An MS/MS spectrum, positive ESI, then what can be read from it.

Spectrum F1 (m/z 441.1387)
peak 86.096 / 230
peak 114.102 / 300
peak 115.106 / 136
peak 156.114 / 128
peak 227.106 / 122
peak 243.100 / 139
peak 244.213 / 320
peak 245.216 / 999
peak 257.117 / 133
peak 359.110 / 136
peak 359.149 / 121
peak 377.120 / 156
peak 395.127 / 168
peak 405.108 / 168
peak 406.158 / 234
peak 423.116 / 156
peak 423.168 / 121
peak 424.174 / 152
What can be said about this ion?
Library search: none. No confident formula. By mass alone: 156.114 C7H14N3O+, 114.102 C5H12N3+, 86.096 C5H12N+. Commonly read as 86.096 (leucine or isoleucine immonium), though other structures fit. Eluted at 236 s.

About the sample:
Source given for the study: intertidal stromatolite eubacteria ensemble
Acquired on: Q Exactive
Preparation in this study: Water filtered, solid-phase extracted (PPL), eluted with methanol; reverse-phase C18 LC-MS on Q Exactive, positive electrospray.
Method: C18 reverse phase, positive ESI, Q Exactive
Site: S1
Material: pool water (dissolved organic matter)
Setting: stromatolite barrage pool
Title: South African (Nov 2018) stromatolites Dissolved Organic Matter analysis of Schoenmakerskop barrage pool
